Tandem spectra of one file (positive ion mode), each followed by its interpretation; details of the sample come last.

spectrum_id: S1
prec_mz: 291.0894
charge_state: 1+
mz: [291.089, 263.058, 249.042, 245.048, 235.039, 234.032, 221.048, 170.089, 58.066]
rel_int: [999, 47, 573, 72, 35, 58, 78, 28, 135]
Neutral losses: C3H6 to 249.042, C2H6O to 245.048. Tentative formulas, best first: C15H16ClN2O2+ (74% of fragment height). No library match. RT = 2.4 min CE 30.

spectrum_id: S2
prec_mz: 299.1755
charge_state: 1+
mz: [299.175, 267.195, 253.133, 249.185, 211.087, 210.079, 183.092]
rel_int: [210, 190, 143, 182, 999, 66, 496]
annotation: ["precursor", null, "C16H17N2O+ loss of C2H6O", null, "C13H11N2O+ loss of C5H12O", null, "C12H11N2+"]
Ion formula probably C18H23N2O2+. RT = 2.4 min CE 30.

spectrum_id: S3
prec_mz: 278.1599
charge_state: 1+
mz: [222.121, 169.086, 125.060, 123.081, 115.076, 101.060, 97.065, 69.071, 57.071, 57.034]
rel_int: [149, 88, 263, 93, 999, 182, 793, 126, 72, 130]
annotation: [null, "C9H13O3+", "C7H9O2+", "C8H11O+", "C6H11O2+", "C5H9O2+", "C6H9O+", "C5H9+", "C4H9+", "C3H5O+"]
C12H24NO6+; most likely C12H20O6 as [M+NH4]+. No structure assigned. RT = 2.5 min CE 30.

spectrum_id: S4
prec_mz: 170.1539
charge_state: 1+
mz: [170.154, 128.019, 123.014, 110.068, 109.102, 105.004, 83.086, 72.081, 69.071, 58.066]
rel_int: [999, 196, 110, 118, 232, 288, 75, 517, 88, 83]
annotation: ["precursor", null, null, null, "C8H13+ loss of C2H7NO", null, "C6H11+ loss of C4H9NO", "C4H10N+ loss of C6H10O", "C5H9+", "C3H8N+"]
C10H20NO+; most likely C10H19NO as [M+H]+. No structure assigned. RT = 2.5 min CE 30.

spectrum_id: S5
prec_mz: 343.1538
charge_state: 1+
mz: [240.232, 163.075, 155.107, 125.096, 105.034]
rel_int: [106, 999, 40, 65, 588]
annotation: [null, "C10H11O2+", "C9H15O2+", "C8H13O+", "C7H5O+"]
Tentatively Di(propylene glycol) dibenzoate, CC(COCC(C)OC(=O)c1ccccc1)OC(=O)c1ccccc1 (C20H22O5, [M+H]+). Class: Benzene and substituted derivatives. RT = 2.5 min CE 30.
Candidates for C20H22O5 [M+H]+, with the chance of each: Di(propylene glycol) dibenzoate, CC(COCC(C)OC(=O)c1ccccc1)OC(=O)c1ccccc1, p=58%; 2-(2-benzoyloxypropoxy)propyl benzoate, CC(COC(=O)c1ccccc1)OCC(C)OC(=O)c1ccccc1, p=11%; 3-(3-benzoyloxypropoxy)propyl benzoate, O=C(OCCCOCCCOC(=O)c1ccccc1)c1ccccc1, p=10%; 2-(1-benzoyloxypropan-2-yloxy)propyl benzoate, CC(COC(=O)c1ccccc1)OC(C)COC(=O)c1ccccc1, p=9%; other, p=12%

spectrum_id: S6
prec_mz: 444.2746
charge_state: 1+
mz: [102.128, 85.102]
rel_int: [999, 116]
Tentative formulas, best first: C26H38NO5+ (94% of fragment height). Assuming C26H38NO5+: main product ions: 102.128 C6H16N+, 85.102 C6H13+. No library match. RT = 2.6 min CE 30.

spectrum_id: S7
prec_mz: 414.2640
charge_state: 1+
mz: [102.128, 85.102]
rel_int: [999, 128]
Tentative formulas, best first: C25H36NO4+ (92% of fragment height). Assuming C25H36NO4+: assigned ions: 102.128 C6H16N+, 85.102 C6H13+. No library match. RT = 2.7 min CE 30.

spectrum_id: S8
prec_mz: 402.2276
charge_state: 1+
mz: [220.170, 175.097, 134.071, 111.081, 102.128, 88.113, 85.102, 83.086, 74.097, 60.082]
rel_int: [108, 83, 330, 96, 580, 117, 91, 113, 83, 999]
Low-mass fragments fit 134.071 C7H8N3+, 111.081 C7H11O+, 102.128 C6H16N+, 88.113 C5H14N+, 85.102 C6H13+, 83.086 C6H11+, 74.097 C4H12N+. No confident formula. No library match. The spectrum may be mixed. RT = 2.7 min CE 30.

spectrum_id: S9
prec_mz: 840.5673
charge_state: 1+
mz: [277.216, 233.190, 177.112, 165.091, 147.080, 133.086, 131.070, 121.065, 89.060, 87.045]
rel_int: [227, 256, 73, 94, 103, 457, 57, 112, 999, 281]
annotation: ["C18H29O2+", "C16H25O+", "C8H17O4+", "C10H13O2+", "C10H11O+", "C6H13O3+", "C6H11O3+", "C8H9O+", "C4H9O2+", "C4H7O2+"]
C42H82NO15+; most likely C42H78O15 as [M+NH4]+. No structure assigned. RT = 2.7 min CE 30.
Candidates for C42H78O15 [M+NH4]+, with the chance of each: Triton X-100.14, CC(C)(C)CC(C)(C)c1ccc(OCCOCCOCCOCCOCCOCCOCCOCCOCCOCCOCCOCCOCCOCCO)cc1, p=30%; CCCCCCCCc1ccc(OCCOCCOCCOCCOCCOCCOCCOCCOCCOCCOCCOCCOCCOCCO)cc1, p=15%; other, p=55%

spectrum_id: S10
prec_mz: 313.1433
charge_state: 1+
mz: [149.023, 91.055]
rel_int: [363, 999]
annotation: ["C8H5O3+", "C7H7+"]
[M+H]+ of C19H20O4; probably Benzyl butyl phthalate, CCCCOC(=O)c1ccccc1C(=O)OCc1ccccc1 or a near isomer. RT = 2.7 min CE 30.
Candidates for C19H20O4 [M+H]+, with the chance of each: Benzyl butyl phthalate, CCCCOC(=O)c1ccccc1C(=O)OCc1ccccc1, p=81%; other, p=19%

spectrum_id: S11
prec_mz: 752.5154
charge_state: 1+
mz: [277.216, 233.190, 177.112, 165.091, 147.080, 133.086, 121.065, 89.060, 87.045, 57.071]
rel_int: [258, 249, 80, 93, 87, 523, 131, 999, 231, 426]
annotation: ["C18H29O2+ (piece *CCOCCOc1ccc(C(C)(C)CC(C)(C)C)cc1)", "C16H25O+ (piece *CCOc1ccc(C(C)(C)CC(C)(C)C)cc1)", "C8H17O4+ (piece *CCOCCOCCOCCO)", "C10H13O2+", "C10H11O+", "C6H13O3+ (piece *CCOCCOCCO)", "C8H9O+", "C4H9O2+ (piece *CCOCCO)", "C4H7O2+", "C4H9+ (piece *C(C)(C)C)"]
Likely CC(C)(C)CC(C)(C)c1ccc(OCCOCCOCCOCCOCCOCCOCCOCCOCCOCCOCCOCCO)cc1 (C38H70O13, [M+NH4]+). Class: Benzene and substituted derivatives. RT = 2.7 min CE 30.
Candidates for C38H70O13 [M+NH4]+, with the chance of each: CC(C)(C)CC(C)(C)c1ccc(OCCOCCOCCOCCOCCOCCOCCOCCOCCOCCOCCOCCO)cc1, p=75%; CCCCCCCCc1ccc(OCCOCCOCCOCCOCCOCCOCCOCCOCCOCCOCCOCCO)cc1, p=4%; other, p=21%

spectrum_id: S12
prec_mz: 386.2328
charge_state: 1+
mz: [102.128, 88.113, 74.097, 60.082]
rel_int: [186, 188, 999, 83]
Tentative formulas, best first: C23H32NO4+ (81% of fragment height). Assuming C23H32NO4+: assigned ions: 102.128 C6H16N+, 88.113 C5H14N+, 74.097 C4H12N+, 60.082 C3H10N+. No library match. RT = 2.7 min CE 30.

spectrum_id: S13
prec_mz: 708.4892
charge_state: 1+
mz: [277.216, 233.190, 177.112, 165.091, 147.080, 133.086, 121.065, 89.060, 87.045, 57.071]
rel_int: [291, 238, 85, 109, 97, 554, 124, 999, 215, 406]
annotation: ["C18H29O2+ (piece *CCOCCOc1ccc(C(C)(C)CC(C)(C)C)cc1)", "C16H25O+ (piece *CCOc1ccc(C(C)(C)CC(C)(C)C)cc1)", "C8H17O4+ (piece *CCOCCOCCOCCO)", "C10H13O2+", "C10H11O+", "C6H13O3+ (piece *CCOCCOCCO)", "C8H9O+", "C4H9O2+ (piece *CCOCCO)", "C4H7O2+", "C4H9+ (piece *C(C)(C)C)"]
Likely Octoxynol-11, CC(C)(C)CC(C)(C)c1ccc(OCCOCCOCCOCCOCCOCCOCCOCCOCCOCCOCCO)cc1 (C36H66O12, [M+NH4]+). Class: Benzene and substituted derivatives. RT = 2.7 min CE 30.
Candidates for C36H66O12 [M+NH4]+, with the chance of each: Octoxynol-11, CC(C)(C)CC(C)(C)c1ccc(OCCOCCOCCOCCOCCOCCOCCOCCOCCOCCOCCO)cc1, p=76%; CCCCCCCCc1ccc(OCCOCCOCCOCCOCCOCCOCCOCCOCCOCCOCCO)cc1, p=3%; other, p=21%

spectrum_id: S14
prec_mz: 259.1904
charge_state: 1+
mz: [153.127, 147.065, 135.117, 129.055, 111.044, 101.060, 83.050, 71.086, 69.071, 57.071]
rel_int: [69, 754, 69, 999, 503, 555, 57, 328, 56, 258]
annotation: ["C10H17O+", "C6H11O4+", "C10H15+", "C6H9O3+", "C6H7O2+", "C5H9O2+", "C5H7O+", "C5H11+", "C5H9+", "C4H9+"]
[M+H]+ of C14H26O4; probably Mono(2-ethylhexyl) adipate, CCCCC(CC)COC(=O)CCCCC(=O)O or a near isomer. Class: Fatty Acyls. RT = 2.8 min CE 30.
Candidates for C14H26O4 [M+H]+, with the chance of each: Mono(2-ethylhexyl) adipate, CCCCC(CC)COC(=O)CCCCC(=O)O, p=40%; Diisobutyl adipate, CC(C)COC(=O)CCCCC(=O)OCC(C)C, p=4%; other, p=56%

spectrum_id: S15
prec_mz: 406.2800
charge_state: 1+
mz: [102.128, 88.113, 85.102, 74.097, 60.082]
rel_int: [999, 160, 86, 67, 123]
Low-mass fragments fit 102.128 C6H16N+, 88.113 C5H14N+, 85.102 C6H13+, 74.097 C4H12N+. Tentative formulas, best first: C20H40NO7+ (86% of fragment height). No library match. RT = 2.8 min CE 30.

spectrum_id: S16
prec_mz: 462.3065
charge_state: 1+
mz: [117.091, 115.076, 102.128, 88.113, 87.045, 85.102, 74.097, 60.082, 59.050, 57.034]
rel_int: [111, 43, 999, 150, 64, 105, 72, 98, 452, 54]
Low-mass fragments fit 117.091 C6H13O2+, 102.128 C6H16N+, 88.113 C5H14N+, 87.045 C4H7O2+, 85.102 C6H13+, 74.097 C4H12N+. No confident formula. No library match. RT = 2.8 min CE 30.

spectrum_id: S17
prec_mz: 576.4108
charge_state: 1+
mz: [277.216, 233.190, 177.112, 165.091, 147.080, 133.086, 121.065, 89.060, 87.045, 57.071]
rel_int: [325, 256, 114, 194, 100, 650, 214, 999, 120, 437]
annotation: ["C18H29O2+", "C16H25O+", "C8H17O4+", "C10H13O2+", "C10H11O+", "C6H13O3+", "C8H9O+", "C4H9O2+", "C4H7O2+", "C4H9+"]
Tentatively Anapoe-X-114, CC(C)(C)CC(C)(C)c1ccc(OCCOCCOCCOCCOCCOCCOCCOCCO)cc1 (C30H54O9, [M+NH4]+). RT = 2.8 min CE 30.
Candidates for C30H54O9 [M+NH4]+, with the chance of each: Anapoe-X-114, CC(C)(C)CC(C)(C)c1ccc(OCCOCCOCCOCCOCCOCCOCCOCCO)cc1, p=53%; CCCCCCCCc1ccc(OCCOCCOCCOCCOCCOCCOCCOCCO)cc1, p=11%; other, p=36%

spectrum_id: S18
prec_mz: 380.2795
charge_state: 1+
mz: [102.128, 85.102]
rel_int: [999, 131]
annotation: ["C6H16N+", "C6H13+"]
Ion formula probably C22H38NO4+. RT = 2.8 min CE 30.

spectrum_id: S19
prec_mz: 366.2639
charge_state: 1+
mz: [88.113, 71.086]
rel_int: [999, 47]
annotation: ["C5H14N+", "C5H11+"]
Ion formula probably C21H36NO4+. RT = 2.8 min CE 30.

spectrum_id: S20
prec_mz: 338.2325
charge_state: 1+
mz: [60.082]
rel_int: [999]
annotation: ["C3H10N+"]
Ion formula probably C19H32NO4+. RT = 2.9 min CE 30.

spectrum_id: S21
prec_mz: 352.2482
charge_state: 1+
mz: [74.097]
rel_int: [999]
annotation: ["C4H12N+"]
Ion formula probably C20H34NO4+. RT = 2.9 min CE 30.
Candidates for C20H33NO4 [M+H]+, with the chance of each: CCCCOc1cc(O)ccc1C(=O)OCC(C(C)C)N(CC)CC, p=6%; CCCOc1cc(O)ccc1C(=O)OCC(C(C)CC)N(CC)CC, p=5%; CCCCOc1cc(C(=O)OCC(C(C)C)N(CC)CC)ccc1O, p=3%; other, p=86%

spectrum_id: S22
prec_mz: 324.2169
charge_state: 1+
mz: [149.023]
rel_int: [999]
annotation: ["C8H5O3+"]
C18H30NO4+; most likely C18H26O4 as [M+NH4]+. No structure assigned. Class: Benzene and substituted derivatives. RT = 2.9 min CE 30.
Candidates for C18H26O4 [M+NH4]+, with the chance of each: 1-O-butyl 2-O-hexyl benzene-1,2-dicarboxylate, CCCCCCOC(=O)c1ccccc1C(=O)OCCCC, p=18%; other, p=82%

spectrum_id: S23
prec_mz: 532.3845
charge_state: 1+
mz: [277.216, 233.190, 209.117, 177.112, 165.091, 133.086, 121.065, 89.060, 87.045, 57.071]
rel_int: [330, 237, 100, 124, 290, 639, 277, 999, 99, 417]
annotation: ["C18H29O2+ (piece *CCOCCOc1ccc(C(C)(C)CC(C)(C)C)cc1)", "C16H25O+ (piece *CCOc1ccc(C(C)(C)CC(C)(C)C)cc1)", "C12H17O3+", null, "C10H13O2+", null, "C8H9O+", null, "C4H7O2+", "C4H9+ (piece *C(C)(C)C)"]
Likely CC(C)(C)CC(C)(C)c1ccc(OCCOCCOCCOCCOCCOCCOCCO)cc1 (C28H50O8, [M+NH4]+). Class: Benzene and substituted derivatives. RT = 2.9 min CE 30.
Candidates for C28H50O8 [M+NH4]+, with the chance of each: CC(C)(C)CC(C)(C)c1ccc(OCCOCCOCCOCCOCCOCCOCCO)cc1, p=78%; other, p=22%

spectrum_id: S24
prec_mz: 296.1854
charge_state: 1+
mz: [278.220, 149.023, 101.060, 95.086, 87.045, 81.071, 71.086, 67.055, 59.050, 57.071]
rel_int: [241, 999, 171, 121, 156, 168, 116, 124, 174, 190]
annotation: [null, "C8H5O3+", "C5H9O2+", "C7H11+", "C4H7O2+", "C6H9+", "C5H11+", "C5H7+", "C3H7O+", "C4H9+"]
C16H26NO4+; most likely C16H22O4 as [M+NH4]+. No structure assigned. RT = 2.9 min CE 30.
Candidates for C16H22O4 [M+NH4]+, with the chance of each: Dibutyl phthalate, CCCCOC(=O)c1ccccc1C(=O)OCCCC, p=8%; Octyl hydrogen phthalate, CCCCCCCCOC(=O)c1ccccc1C(=O)O, p=6%; MEHP, CCCCC(CC)COC(=O)c1ccccc1C(=O)O, p=5%; other, p=81%

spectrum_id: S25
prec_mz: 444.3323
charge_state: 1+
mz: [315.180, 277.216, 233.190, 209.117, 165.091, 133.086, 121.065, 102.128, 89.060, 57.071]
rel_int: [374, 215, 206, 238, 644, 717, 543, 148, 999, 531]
annotation: ["C16H27O6+ (piece *c1ccc(OCCOCCOCCOCCOCCO)cc1)", null, "C16H25O+ (piece *CCOc1ccc(C(C)(C)CC(C)(C)C)cc1)", "C12H17O3+", "C10H13O2+", null, "C8H9O+", null, null, "C4H9+ (piece *C(C)(C)C)"]
Likely CC(C)(C)CC(C)(C)c1ccc(OCCOCCOCCOCCOCCO)cc1 (C24H42O6, [M+NH4]+). Class: Benzene and substituted derivatives. RT = 2.9 min CE 30.
Candidates for C24H42O6 [M+NH4]+, with the chance of each: CC(C)(C)CC(C)(C)c1ccc(OCCOCCOCCOCCOCCO)cc1, p=76%; other, p=24%

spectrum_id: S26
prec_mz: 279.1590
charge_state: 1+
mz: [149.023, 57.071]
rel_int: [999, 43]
annotation: ["C8H5O3+", "C4H9+"]
Tentatively Dibutyl phthalate, CCCCOC(=O)c1ccccc1C(=O)OCCCC or a related isomer (C16H22O4, [M+H]+). Class: Benzene and substituted derivatives. RT = 3.0 min CE 30.
Candidates for C16H22O4 [M+H]+, with the chance of each: Dibutyl phthalate, CCCCOC(=O)c1ccccc1C(=O)OCCCC, p=41%; Diisobutyl phthalate, CC(C)COC(=O)c1ccccc1C(=O)OCC(C)C, p=11%; Octyl hydrogen phthalate, CCCCCCCCOC(=O)c1ccccc1C(=O)O, p=8%; other, p=40%

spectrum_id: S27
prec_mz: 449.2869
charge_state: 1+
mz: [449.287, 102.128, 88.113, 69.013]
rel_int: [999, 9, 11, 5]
Ion formula probably C24H42NaO6+. This ion alone may not settle the call. RT = 3.1 min CE 30.

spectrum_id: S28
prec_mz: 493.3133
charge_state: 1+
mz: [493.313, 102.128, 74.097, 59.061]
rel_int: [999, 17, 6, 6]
Ion formula probably C26H46NaO7+. This ion alone may not settle the call. RT = 3.1 min CE 30.

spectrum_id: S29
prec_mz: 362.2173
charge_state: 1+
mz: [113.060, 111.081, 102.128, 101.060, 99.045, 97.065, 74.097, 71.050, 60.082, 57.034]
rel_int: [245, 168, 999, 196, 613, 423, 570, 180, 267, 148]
annotation: ["C6H9O2+", "C7H11O+", null, "C5H9O2+", "C5H7O2+", "C6H9O+", null, "C4H7O+", null, "C3H5O+"]
Ion formula probably C17H32NO7+. RT = 3.1 min CE 30.

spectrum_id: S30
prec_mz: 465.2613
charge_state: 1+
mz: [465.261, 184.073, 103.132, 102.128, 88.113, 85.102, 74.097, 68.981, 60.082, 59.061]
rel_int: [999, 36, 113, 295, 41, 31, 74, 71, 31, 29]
Low-mass fragments fit 102.128 C6H16N+, 88.113 C5H14N+, 85.102 C6H13+, 74.097 C4H12N+. No confident formula. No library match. RT = 3.1 min CE 30.

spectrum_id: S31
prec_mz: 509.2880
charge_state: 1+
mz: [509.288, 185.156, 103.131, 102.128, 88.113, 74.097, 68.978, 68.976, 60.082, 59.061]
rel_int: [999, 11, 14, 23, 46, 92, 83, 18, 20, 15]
Low-mass fragments fit 102.128 C6H16N+, 88.113 C5H14N+, 74.097 C4H12N+. No confident formula. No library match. RT = 3.1 min CE 30.

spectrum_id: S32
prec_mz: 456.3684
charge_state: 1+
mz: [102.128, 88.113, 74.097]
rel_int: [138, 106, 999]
annotation: ["C6H16N+", "C5H14N+", "C4H12N+"]
Ion formula probably C26H50NO5+. RT = 3.1 min CE 30.

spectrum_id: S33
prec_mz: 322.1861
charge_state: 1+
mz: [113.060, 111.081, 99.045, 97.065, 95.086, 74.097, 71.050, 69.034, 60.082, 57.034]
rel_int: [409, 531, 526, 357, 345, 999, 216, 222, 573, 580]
annotation: ["C6H9O2+", "C7H11O+", "C5H7O2+", "C6H9O+", "C7H11+", null, "C4H7O+", "C4H5O+", null, "C3H5O+"]
Ion formula probably C14H28NO7+. RT = 3.2 min CE 30.

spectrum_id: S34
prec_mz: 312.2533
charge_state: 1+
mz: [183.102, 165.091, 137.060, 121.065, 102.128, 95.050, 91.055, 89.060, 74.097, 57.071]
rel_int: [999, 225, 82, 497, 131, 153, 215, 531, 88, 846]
annotation: ["C10H15O3+", "C10H13O2+", "C8H9O2+", "C8H9O+", null, "C6H7O+", "C7H7+", null, null, "C4H9+"]
Tentatively NP-40, CC(C)(C)CC(C)(C)c1ccc(OCCOCCO)cc1 (C18H30O3, [M+NH4]+). RT = 3.2 min CE 30.
Candidates for C18H30O3 [M+NH4]+, with the chance of each: NP-40, CC(C)(C)CC(C)(C)c1ccc(OCCOCCO)cc1, p=51%; 2-[2-[2-(2,4,4-trimethylpentan-2-yl)phenoxy]ethoxy]ethanol, CC(C)(C)CC(C)(C)c1ccccc1OCCOCCO, p=4%; other, p=45%

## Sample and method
Sample origin: Homo sapiens
Instrument: Thermo Q Exactive Orbitrap
Run details: extract: methanol/MTBE/water lipid extraction (upper MTBE phase); material: pancreatic cancer cells; strain: MiaPaCa-2; chromatography: Reversed phase; Cadenza CD-C18 HPLC column (3.0 μm) 2.0 mm i.d. x 150 mm length (Imtakt, CD025)
Title: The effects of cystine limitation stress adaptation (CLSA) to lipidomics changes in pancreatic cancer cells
